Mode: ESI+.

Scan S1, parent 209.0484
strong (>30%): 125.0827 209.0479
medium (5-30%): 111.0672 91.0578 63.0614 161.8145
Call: Reads as siloxane background ion. This scan alone may not settle the call. tR 0.1 min.

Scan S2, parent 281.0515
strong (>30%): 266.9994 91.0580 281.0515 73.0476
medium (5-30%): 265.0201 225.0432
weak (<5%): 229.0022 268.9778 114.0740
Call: Reads as siloxane background ion. tR 0.1 min.

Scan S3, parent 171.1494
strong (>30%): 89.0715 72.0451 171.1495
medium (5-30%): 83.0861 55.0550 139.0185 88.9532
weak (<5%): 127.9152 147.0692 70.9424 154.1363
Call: Ion C9H19N2O+, likely [M+H]+ of C9H18N2O; structure open. tR 0.3 min.
Peak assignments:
- 171.1495: C9H19N2O+ precursor
- 89.0715: C3H9N2O+
- 83.0861: C6H11+
- 72.0451: C3H6NO+
- 55.0550: C4H7+
Possible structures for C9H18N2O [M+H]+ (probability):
- 3-Cyclohexyl-1,1-dimethylurea, CN(C)C(=O)NC1CCCCC1, p=28%
- none of these, p=72%

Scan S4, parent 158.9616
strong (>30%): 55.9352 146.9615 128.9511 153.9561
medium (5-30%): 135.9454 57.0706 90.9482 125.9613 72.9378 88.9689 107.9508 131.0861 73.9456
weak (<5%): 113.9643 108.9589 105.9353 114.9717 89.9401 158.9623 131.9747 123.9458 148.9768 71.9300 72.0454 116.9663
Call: Reads as inorganic or metal-containing ion. tR 0.4 min.

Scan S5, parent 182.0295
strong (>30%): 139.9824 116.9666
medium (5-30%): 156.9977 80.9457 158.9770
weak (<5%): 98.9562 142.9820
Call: Reads as inorganic or metal-containing ion. tR 0.4 min.

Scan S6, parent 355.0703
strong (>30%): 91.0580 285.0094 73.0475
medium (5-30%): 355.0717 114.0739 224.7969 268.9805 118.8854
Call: Reads as siloxane background ion. tR 0.3 min.

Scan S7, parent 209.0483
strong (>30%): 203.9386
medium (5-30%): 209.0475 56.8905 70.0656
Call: Reads as inorganic or metal-containing ion. This scan alone may not settle the call. tR 0.3 min.

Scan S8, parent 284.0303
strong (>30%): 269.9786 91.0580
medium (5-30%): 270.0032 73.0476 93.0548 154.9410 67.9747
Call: Reads as inorganic or metal-containing ion. This scan alone may not settle the call. tR 0.2 min.

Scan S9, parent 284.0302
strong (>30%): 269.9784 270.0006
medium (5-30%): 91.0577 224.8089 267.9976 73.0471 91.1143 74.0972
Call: Reads as inorganic or metal-containing ion. This scan alone may not settle the call. tR 0.1 min.

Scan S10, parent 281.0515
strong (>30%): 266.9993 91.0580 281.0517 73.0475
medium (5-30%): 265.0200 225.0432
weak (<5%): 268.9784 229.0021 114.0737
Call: Reads as siloxane background ion. tR 0.4 min.

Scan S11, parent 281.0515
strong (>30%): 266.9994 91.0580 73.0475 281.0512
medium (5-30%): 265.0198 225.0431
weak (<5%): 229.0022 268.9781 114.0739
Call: Reads as siloxane background ion. tR 0.2 min.

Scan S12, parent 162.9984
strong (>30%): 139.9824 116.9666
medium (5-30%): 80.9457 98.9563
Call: Reads as inorganic or metal-containing ion. tR 0.4 min.

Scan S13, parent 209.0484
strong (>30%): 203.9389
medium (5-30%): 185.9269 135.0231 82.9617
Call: Reads as inorganic or metal-containing ion. This scan alone may not settle the call. tR 0.4 min.

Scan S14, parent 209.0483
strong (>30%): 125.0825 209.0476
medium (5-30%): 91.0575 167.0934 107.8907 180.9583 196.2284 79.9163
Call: Reads as siloxane background ion. This scan alone may not settle the call. tR 0.2 min.

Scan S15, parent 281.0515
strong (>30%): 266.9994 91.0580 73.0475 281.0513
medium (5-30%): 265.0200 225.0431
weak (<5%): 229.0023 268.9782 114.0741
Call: Reads as siloxane background ion. tR 0.0 min.

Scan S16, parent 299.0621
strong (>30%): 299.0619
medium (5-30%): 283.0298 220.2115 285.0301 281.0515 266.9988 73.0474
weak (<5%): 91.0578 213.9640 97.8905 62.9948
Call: Reads as metal adduct ion. tR 0.4 min.

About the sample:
Source: Synechococcus elongatus
Mass spectrometer: Q Exactive HF
Study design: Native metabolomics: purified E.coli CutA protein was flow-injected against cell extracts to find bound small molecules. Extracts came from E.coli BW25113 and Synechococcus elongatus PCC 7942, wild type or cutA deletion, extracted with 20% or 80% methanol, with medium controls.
Sample: genotype: wild type; extract: 20% methanol; treatment: CutA protein flow injection
Data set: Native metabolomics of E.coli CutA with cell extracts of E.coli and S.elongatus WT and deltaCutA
